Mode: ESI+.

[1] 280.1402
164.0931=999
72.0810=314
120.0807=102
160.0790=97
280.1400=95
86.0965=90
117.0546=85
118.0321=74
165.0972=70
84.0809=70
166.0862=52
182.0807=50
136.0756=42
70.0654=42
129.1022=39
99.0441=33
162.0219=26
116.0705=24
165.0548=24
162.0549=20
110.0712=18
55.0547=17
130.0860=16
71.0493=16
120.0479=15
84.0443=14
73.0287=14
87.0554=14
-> Tentative composition C12H18N5O3+. Retention time: 1.1 min.
Annotated peaks: 70.0654: C4H8N+; 72.0810: C4H10N+; 84.0809: C5H10N+; 86.0965: C5H12N+; 117.0546: C5H9O3+; 120.0807: C8H10N+; 136.0756: C8H10NO+; 164.0931: C7H10N5+; 166.0862: C9H12NO2+; 182.0807: C9H12NO3+; 280.1400: precursor
Possible structures for C12H17N5O3 [M+H]+ (probability): CN(C)c1ncnc2c1ncn2C1CC(O)C(CO)O1 (0.08); N6-Ethyl-deoxyadenosine, CCNc1ncnc2c1ncn2C1CC(O)C(CO)O1 (0.04); not listed (0.88)

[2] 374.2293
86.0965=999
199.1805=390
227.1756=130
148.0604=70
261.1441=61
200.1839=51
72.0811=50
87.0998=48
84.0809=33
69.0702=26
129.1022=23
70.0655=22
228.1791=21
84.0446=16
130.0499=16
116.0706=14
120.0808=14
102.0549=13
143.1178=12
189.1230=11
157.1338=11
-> [M+H]+ of C17H31N3O6; a weak lead is Ile-Ile-Glu, CCC(C)C(N)C(=O)NC(C(=O)NC(CCC(=O)O)C(=O)O)C(C)CC or something close to it. Retention time: 1.2 min.
Annotated peaks: 72.0811: C4H10N+; 86.0965: C5H12N+; 148.0604: C5H10NO4+; 199.1805: C11H23N2O+; 227.1756: C12H23N2O2+; 261.1441: C11H21N2O5+
Possible structures for C17H31N3O6 [M+H]+ (probability): Ile-Ile-Glu, CCC(C)C(N)C(=O)NC(C(=O)NC(CCC(=O)O)C(=O)O)C(C)CC (0.17); Leu-Leu-Glu, CC(C)CC(N)C(=O)NC(CC(C)C)C(=O)NC(CCC(=O)O)C(=O)O (0.10); Ile-Leu-Glu, CCC(C)C(N)C(=O)NC(CC(C)C)C(=O)NC(CCC(=O)O)C(=O)O (0.07); Leu-Ile-Glu, CCC(C)C(NC(=O)C(N)CC(C)C)C(=O)NC(CCC(=O)O)C(=O)O (0.05); not listed (0.61)

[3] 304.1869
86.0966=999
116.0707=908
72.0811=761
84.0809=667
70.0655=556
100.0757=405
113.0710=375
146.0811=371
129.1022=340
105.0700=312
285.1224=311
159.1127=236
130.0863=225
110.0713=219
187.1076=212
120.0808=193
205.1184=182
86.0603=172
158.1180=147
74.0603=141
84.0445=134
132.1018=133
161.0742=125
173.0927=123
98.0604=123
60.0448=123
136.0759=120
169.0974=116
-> C13H26N3O5+; most likely C13H25N3O5 as [M+H]+. No structure assigned. This scan alone may not settle the call. Retention time: 1.2 min.
Annotated peaks: 60.0448: C2H6NO+; 70.0655: C4H8N+; 72.0811: C4H10N+; 74.0603: C3H8NO+; 84.0445: C4H6NO+; 84.0809: C5H10N+; 86.0603: C4H8NO+; 86.0966: C5H12N+; 98.0604: C5H8NO+; 100.0757: C5H10NO+; 105.0700: C8H9+; 110.0713: C5H8N3+; 113.0710: C5H9N2O+; 116.0707: C5H10NO2+; 120.0808: C8H10N+; 130.0863: C6H12NO2+; 132.1018: C6H14NO2+; 136.0759: C8H10NO+; 146.0811: C6H12NO3+; 158.1180: C8H16NO2+; 159.1127: C7H15N2O2+; 169.0974: C8H13N2O2+; 173.0927: C7H13N2O3+; 187.1076: C8H15N2O3+; 205.1184: C8H17N2O4+

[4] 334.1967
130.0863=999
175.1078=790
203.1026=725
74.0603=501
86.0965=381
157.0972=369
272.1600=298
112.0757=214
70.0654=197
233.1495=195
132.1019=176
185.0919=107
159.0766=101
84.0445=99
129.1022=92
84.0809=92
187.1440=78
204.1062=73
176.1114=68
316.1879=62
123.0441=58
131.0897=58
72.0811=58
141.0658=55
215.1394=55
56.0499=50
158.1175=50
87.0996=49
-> [M+H]+ of C14H27N3O6; a weak lead is Thr-Thr-Leu, CC(C)CC(NC(=O)C(NC(=O)C(N)C(C)O)C(C)O)C(=O)O or something close to it. Likely class: Polypeptides. Retention time: 1.1 min.
Annotated peaks: 56.0499: C3H6N+; 70.0654: C4H8N+; 72.0811: C4H10N+; 74.0603: C3H8NO+; 84.0445: C4H6NO+; 84.0809: C5H10N+; 86.0965: C5H12N+; 112.0757: C6H10NO+; 123.0441: C7H7O2+; 130.0863: C6H12NO2+; 132.1019: C6H14NO2+; 141.0658: C6H9N2O2+; 157.0972: C7H13N2O2+; 158.1175: C8H16NO2+; 159.0766: C6H11N2O3+; 175.1078: C7H15N2O3+; 185.0919: C8H13N2O3+; 187.1440: C9H19N2O2+; 203.1026: C8H15N2O4+; 215.1394: C10H19N2O3+; 233.1495: C10H21N2O4+; 272.1600: C12H22N3O4+; 316.1879: C14H26N3O5+
Possible structures for C14H27N3O6 [M+H]+ (probability): Thr-Thr-Leu, CC(C)CC(NC(=O)C(NC(=O)C(N)C(C)O)C(C)O)C(=O)O (0.15); Thr-Thr-Ile, CCC(C)C(NC(=O)C(NC(=O)C(N)C(C)O)C(C)O)C(=O)O (0.11); not listed (0.74)

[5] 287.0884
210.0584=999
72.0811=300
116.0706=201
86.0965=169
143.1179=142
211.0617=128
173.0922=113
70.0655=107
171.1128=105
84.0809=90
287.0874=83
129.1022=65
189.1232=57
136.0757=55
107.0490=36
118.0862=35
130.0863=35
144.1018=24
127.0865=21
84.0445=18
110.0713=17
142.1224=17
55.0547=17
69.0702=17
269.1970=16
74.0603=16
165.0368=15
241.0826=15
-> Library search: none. Tentative formulas, best first: C12H19N2O2S2+, score 0.38. Small ions: 116.0706 C5H10NO2+, 86.0965 C5H12N+, 84.0809 C5H10N+, 72.0811 C4H10N+, 70.0655 C4H8N+. Commonly read as 86.0965 (leucine or isoleucine immonium), though other structures fit. Retention time: 1.1 min.

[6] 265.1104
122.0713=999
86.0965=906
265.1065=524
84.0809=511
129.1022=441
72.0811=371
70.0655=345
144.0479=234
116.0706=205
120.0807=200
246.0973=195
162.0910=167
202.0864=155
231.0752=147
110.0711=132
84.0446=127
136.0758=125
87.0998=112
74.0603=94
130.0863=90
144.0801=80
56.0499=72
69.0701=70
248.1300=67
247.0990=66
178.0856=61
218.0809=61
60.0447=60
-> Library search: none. No formula scored well. Small ions: 144.0801 C10H10N+, 136.0758 C8H10NO+, 120.0807 C8H10N+, 110.0711 C5H8N3+, 86.0965 C5H12N+, 84.0809 C5H10N+, 84.0446 C4H6NO+, 74.0603 C3H8NO+, 72.0811 C4H10N+, 70.0655 C4H8N+, 69.0701 C5H9+, 60.0447 C2H6NO+, 56.0499 C3H6N+. Commonly read as 120.0807 (phenylalanine immonium), 86.0965 (leucine or isoleucine immonium), 84.0809 (lysine or pipecolate immonium), though other structures fit. Retention time: 1.2 min.

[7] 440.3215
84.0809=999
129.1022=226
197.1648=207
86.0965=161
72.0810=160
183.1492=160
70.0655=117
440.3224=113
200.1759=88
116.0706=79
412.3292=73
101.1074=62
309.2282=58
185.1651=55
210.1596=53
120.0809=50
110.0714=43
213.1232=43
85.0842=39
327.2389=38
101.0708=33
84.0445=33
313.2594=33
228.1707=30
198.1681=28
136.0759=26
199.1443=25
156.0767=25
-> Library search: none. Tentative formulas, best first: C22H42N5O4+, score 0.51. If right, neutral C22H41N5O4, [M+H]+. If C22H42N5O4+: assigned ions: 412.3292 C21H42N5O3+, 309.2282 C16H29N4O2+, 213.1232 C10H17N2O3+, 210.1596 C11H20N3O+, 200.1759 C10H22N3O+, 197.1648 C11H21N2O+, 185.1651 C10H21N2O+, 183.1492 C10H19N2O+, 120.0809 C8H10N+, 116.0706 C5H10NO2+, 110.0714 C5H8N3+, 101.1074 C5H13N2+, 86.0965 C5H12N+, 84.0809 C5H10N+, 72.0810 C4H10N+, 70.0655 C4H8N+. Retention time: 1.2 min.

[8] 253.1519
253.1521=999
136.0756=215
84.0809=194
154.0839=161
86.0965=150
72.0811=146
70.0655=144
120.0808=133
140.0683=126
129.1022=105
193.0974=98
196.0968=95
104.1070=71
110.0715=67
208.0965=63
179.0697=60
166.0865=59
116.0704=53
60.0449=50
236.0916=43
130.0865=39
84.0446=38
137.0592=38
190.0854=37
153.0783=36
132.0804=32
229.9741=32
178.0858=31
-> Tentative composition C11H22N2NaO3+. This spectrum alone may not be enough to confirm it. Retention time: 1.2 min.
Annotated peaks: 60.0449: C2H6NO+; 70.0655: C4H8N+; 72.0811: C4H10N+; 84.0446: C4H6NO+; 84.0809: C5H10N+; 86.0965: C5H12N+; 104.1070: C5H14NO+; 116.0704: C5H10NO2+; 120.0808: C8H10N+; 130.0865: C6H12NO2+; 132.0804: C9H10N+; 136.0756: C8H10NO+; 137.0592: C8H9O2+; 140.0683: C5H11NNaO2+; 153.0783: C8H11NO2+•; 154.0839: C6H13NNaO2+; 166.0865: C9H12NO2+; 253.1521: precursor

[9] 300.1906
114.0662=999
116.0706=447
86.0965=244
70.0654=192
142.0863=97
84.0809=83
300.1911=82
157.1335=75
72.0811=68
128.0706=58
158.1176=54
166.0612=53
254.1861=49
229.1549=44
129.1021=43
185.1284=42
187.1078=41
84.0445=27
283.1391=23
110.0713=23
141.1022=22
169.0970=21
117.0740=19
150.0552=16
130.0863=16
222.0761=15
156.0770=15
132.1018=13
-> Tentative composition C14H26N3O4+. This scan alone may not settle the call. Retention time: 1.1 min.
Annotated peaks: 70.0654: C4H8N+; 72.0811: C4H10N+; 84.0809: C5H10N+; 86.0965: C5H12N+; 114.0662: C4H8N3O+; 116.0706: C5H10NO2+; 128.0706: C6H10NO2+; 142.0863: C7H12NO2+; 157.1335: C8H17N2O+; 158.1176: C8H16NO2+; 185.1284: C9H17N2O2+; 187.1078: C8H15N2O3+; 229.1549: C11H21N2O3+; 254.1861: C13H24N3O2+; 300.1911: precursor

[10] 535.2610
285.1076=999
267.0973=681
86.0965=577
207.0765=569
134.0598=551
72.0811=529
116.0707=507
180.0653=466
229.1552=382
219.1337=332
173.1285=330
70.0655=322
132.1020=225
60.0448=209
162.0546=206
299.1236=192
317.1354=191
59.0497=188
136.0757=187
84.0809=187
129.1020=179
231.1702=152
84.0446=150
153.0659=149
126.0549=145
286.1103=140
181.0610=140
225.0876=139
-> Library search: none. No formula scored well. Small ions: 132.1020 C6H14NO2+, 116.0707 C5H10NO2+, 86.0965 C5H12N+, 84.0809 C5H10N+, 84.0446 C4H6NO+, 72.0811 C4H10N+, 70.0655 C4H8N+, 60.0448 C2H6NO+, 59.0497 C3H7O+. Commonly read as 86.0965 (leucine or isoleucine immonium), 84.0809 (lysine or pipecolate immonium), 84.0446 (glutamate or glutamine fragment), though other structures fit. Retention time: 1.2 min.

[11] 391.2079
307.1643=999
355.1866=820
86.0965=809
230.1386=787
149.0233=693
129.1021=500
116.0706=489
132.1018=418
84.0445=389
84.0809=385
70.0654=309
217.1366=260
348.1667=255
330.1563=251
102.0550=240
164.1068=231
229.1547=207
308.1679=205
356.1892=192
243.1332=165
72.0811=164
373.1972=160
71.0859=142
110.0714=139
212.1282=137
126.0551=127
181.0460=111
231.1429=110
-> C17H31N2O8+; most likely C17H30N2O8 as [M+H]+. No structure assigned. This scan alone may not settle the call. Retention time: 1.2 min.
Annotated peaks: 70.0654: C4H8N+; 71.0859: C5H11+; 72.0811: C4H10N+; 84.0445: C4H6NO+; 84.0809: C5H10N+; 86.0965: C5H12N+; 102.0550: C4H8NO2+; 116.0706: C5H10NO2+; 126.0551: C6H8NO2+; 132.1018: C6H14NO2+; 149.0233: C8H5O3+; 164.1068: C10H14NO+; 181.0460: C4H9N2O6+; 212.1282: C11H18NO3+; 229.1547: C11H21N2O3+; 230.1386: C11H20NO4+; 243.1332: C11H19N2O4+; 307.1643: C16H23N2O4+; 330.1563: C15H24NO7+; 348.1667: C15H26NO8+; 355.1866: C17H27N2O6+; 373.1972: C17H29N2O7+
Possible structures for C17H30N2O8 [M+H]+ (probability): CC(C)CC(NCC(=O)C(O)C(O)C(O)CO)C(=O)N1CCCC1C(=O)O (in silico) (0.11); not listed (0.89)

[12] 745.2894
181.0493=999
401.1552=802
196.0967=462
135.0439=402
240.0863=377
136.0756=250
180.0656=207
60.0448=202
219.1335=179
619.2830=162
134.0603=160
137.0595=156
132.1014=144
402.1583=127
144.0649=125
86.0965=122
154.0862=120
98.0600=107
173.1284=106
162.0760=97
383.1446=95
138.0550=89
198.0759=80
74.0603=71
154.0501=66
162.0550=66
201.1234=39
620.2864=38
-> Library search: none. No formula scored well. Small ions: 154.0501 C7H8NO3+, 144.0649 C6H10NO3+, 138.0550 C7H8NO2+, 86.0965 C5H12N+, 74.0603 C3H8NO+, 60.0448 C2H6NO+. Retention time: 1.1 min.

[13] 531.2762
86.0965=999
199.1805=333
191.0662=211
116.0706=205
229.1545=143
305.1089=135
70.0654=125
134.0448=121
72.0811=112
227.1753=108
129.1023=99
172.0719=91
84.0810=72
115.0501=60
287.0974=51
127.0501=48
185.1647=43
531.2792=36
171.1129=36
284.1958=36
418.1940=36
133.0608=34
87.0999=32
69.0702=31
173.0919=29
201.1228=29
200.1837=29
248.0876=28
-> C22H39N6O9+; most likely C22H38N6O9 as [M+H]+. No structure assigned. This scan alone may not settle the call. Retention time: 1.1 min.
Annotated peaks: 70.0654: C4H8N+; 72.0811: C4H10N+; 84.0810: C5H10N+; 86.0965: C5H12N+; 115.0501: C4H7N2O2+; 116.0706: C5H10NO2+; 127.0501: C5H7N2O2+; 134.0448: C4H8NO4+; 172.0719: C6H10N3O3+; 185.1647: C10H21N2O+; 191.0662: C6H11N2O5+; 199.1805: C11H23N2O+; 227.1753: C12H23N2O2+; 229.1545: C11H21N2O3+; 287.0974: C10H15N4O6+; 305.1089: C10H17N4O7+; 531.2792: precursor

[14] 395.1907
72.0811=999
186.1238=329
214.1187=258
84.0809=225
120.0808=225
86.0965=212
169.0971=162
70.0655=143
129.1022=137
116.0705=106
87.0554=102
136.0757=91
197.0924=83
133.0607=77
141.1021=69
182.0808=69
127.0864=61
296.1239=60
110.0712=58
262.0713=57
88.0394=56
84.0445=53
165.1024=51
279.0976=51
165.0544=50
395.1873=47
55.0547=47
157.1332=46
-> [M+H]+ of C18H26N4O6; a weak lead is Asn-Val-Tyr, CC(C)C(NC(=O)C(N)CC(N)=O)C(=O)NC(Cc1ccc(O)cc1)C(=O)O or something close to it. Retention time: 1.1 min.
Annotated peaks: 55.0547: C4H7+; 70.0655: C4H8N+; 72.0811: C4H10N+; 84.0445: C4H6NO+; 84.0809: C5H10N+; 86.0965: C5H12N+; 87.0554: C3H7N2O+; 88.0394: C3H6NO2+; 110.0712: C5H8N3+; 116.0705: C5H10NO2+; 120.0808: C8H10N+; 127.0864: C6H11N2O+; 133.0607: C4H9N2O3+; 136.0757: C8H10NO+; 141.1021: C7H13N2O+; 157.1332: C8H17N2O+; 165.0544: C9H9O3+; 165.1024: C9H13N2O+; 169.0971: C8H13N2O2+; 182.0808: C9H12NO3+; 186.1238: C8H16N3O2+; 197.0924: C9H13N2O3+; 214.1187: C9H16N3O3+; 262.0713: C13H12NO5+; 279.0976: C13H15N2O5+; 296.1239: C13H18N3O5+
Possible structures for C18H26N4O6 [M+H]+ (probability): Asn-Val-Tyr, CC(C)C(NC(=O)C(N)CC(N)=O)C(=O)NC(Cc1ccc(O)cc1)C(=O)O (0.51); Val-Asn-Tyr, CC(C)C(N)C(=O)NC(CC(N)=O)C(=O)NC(Cc1ccc(O)cc1)C(=O)O (0.04); not listed (0.45)

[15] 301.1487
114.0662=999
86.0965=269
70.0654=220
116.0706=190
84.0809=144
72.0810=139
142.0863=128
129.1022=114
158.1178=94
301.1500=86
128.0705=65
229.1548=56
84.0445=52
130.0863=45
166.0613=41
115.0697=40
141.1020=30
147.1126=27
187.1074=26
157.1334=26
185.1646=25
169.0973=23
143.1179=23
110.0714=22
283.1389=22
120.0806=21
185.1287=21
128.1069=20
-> C12H21N4O5+; most likely C12H20N4O5 as [M+H]+. No structure assigned. Retention time: 1.2 min.
Annotated peaks: 70.0654: C4H8N+; 72.0810: C4H10N+; 84.0445: C4H6NO+; 84.0809: C5H10N+; 86.0965: C5H12N+; 114.0662: C4H8N3O+; 128.0705: C6H10NO2+; 130.0863: C6H12NO2+; 142.0863: C7H12NO2+; 158.1178: C8H16NO2+; 166.0613: C7H8N3O2+; 229.1548: C11H21N2O3+; 301.1500: precursor

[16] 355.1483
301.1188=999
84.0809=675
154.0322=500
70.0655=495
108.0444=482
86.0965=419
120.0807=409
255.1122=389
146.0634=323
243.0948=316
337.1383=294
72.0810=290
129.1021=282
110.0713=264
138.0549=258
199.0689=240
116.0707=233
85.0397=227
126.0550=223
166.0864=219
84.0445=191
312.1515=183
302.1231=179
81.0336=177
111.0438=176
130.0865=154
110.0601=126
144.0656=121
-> C16H23N2O7+; most likely C16H22N2O7 as [M+H]+. No structure assigned. Retention time: 1.1 min.
Annotated peaks: 70.0655: C4H8N+; 72.0810: C4H10N+; 81.0336: C5H5O+; 84.0445: C4H6NO+; 84.0809: C5H10N+; 85.0397: C3H5N2O+; 86.0965: C5H12N+; 108.0444: C6H6NO+; 110.0601: C6H8NO+; 111.0438: C6H7O2+; 116.0707: C5H10NO2+; 120.0807: C8H10N+; 126.0550: C6H8NO2+; 130.0865: C6H12NO2+; 138.0549: C7H8NO2+; 144.0656: C6H10NO3+; 166.0864: C9H12NO2+; 255.1122: C15H15N2O2+; 301.1188: C16H17N2O4+; 337.1383: C16H21N2O6+

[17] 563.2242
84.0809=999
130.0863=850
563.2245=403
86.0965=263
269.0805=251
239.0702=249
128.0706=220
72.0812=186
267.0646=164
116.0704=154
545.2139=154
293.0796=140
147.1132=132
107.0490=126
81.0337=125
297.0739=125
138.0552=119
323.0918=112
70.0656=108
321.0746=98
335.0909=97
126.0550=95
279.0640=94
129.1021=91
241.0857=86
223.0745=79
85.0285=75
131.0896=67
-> C27H35N2O11+; most likely C27H34N2O11 as [M+H]+. No structure assigned. Retention time: 1.2 min.
Annotated peaks: 70.0656: C4H8N+; 72.0812: C4H10N+; 81.0337: C5H5O+; 84.0809: C5H10N+; 85.0285: C4H5O2+; 86.0965: C5H12N+; 107.0490: C7H7O+; 116.0704: C5H10NO2+; 126.0550: C6H8NO2+; 128.0706: C6H10NO2+; 130.0863: C6H12NO2+; 138.0552: C7H8NO2+; 147.1132: C6H15N2O2+; 223.0745: C15H11O2+; 239.0702: C15H11O3+; 241.0857: C15H13O3+; 267.0646: C16H11O4+; 269.0805: C16H13O4+; 279.0640: C17H11O4+; 293.0796: C18H13O4+; 323.0918: C19H15O5+; 545.2139: C27H33N2O10+; 563.2245: precursor

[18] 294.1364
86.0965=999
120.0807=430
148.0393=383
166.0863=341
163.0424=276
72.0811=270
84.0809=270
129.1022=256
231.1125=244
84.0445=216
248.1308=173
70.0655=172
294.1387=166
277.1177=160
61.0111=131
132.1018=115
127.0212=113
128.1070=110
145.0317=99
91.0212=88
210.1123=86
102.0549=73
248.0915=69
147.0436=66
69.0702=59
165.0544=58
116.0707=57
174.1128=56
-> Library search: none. Tentative formulas, best first: C12H24NO5S+, score 0.84. If right, neutral C12H23NO5S, [M+H]+. If C12H24NO5S+: assigned ions: 248.1308 C11H22NO3S+, 210.1123 C11H16NO3+, 174.1128 C8H16NO3+, 166.0863 C9H12NO2+, 165.0544 C9H9O3+, 163.0424 C6H11O3S+, 148.0393 C8H6NO2+, 147.0436 C9H7O2+, 145.0317 C6H9O2S+, 132.1018 C6H14NO2+, 128.1070 C7H14NO+, 127.0212 C6H7OS+, 120.0807 C8H10N+, 116.0707 C5H10NO2+, 102.0549 C4H8NO2+, 91.0212 C3H7OS+, 86.0965 C5H12N+, 84.0809 C5H10N+, 84.0445 C4H6NO+, 72.0811 C4H10N+, 70.0655 C4H8N+, 69.0702 C5H9+, 61.0111 C2H5S+. Losses from the precursor: CH2O2 to 248.1308. Retention time: 1.2 min.

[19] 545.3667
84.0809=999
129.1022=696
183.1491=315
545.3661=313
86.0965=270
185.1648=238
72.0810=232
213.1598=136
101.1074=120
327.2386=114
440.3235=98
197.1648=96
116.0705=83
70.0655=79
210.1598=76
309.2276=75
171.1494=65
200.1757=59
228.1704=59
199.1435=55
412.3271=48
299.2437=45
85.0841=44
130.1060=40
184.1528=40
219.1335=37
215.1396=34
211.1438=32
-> C25H49N6O7+; most likely C25H48N6O7 as [M+H]+. No structure assigned. Retention time: 1.2 min.
Annotated peaks: 70.0655: C4H8N+; 72.0810: C4H10N+; 84.0809: C5H10N+; 86.0965: C5H12N+; 101.1074: C5H13N2+; 116.0705: C5H10NO2+; 171.1494: C9H19N2O+; 183.1491: C10H19N2O+; 185.1648: C10H21N2O+; 197.1648: C11H21N2O+; 199.1435: C10H19N2O2+; 200.1757: C10H22N3O+; 210.1598: C11H20N3O+; 213.1598: C11H21N2O2+; 228.1704: C11H22N3O2+; 299.2437: C15H31N4O2+; 327.2386: C16H31N4O3+; 412.3271: C21H42N5O3+; 440.3235: C22H42N5O4+; 545.3661: precursor
Possible structures for C25H48N6O7 [M+H]+ (probability): CCC(C)C(NC(=O)C(NC(=O)C(NC(=O)C(N)CCCCN)C(C)C)C(C)C)C(=O)NC(CO)C(=O)O (in silico) (0.09); CC(C)CC(NC(=O)C(NC(=O)C(NC(=O)C(N)CCCCN)C(C)C)C(C)C)C(=O)NC(CO)C(=O)O (in silico) (0.03); not listed (0.88)

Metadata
Sample origin: Mus musculus
Instrument: Q Exactive
Preparation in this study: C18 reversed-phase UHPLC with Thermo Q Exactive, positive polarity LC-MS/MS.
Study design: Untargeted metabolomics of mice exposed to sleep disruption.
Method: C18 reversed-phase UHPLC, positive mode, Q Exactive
Treatment: sleep disruption (group not specified)
Strain: C57BL/6N
Data set: ONR MouseStudy
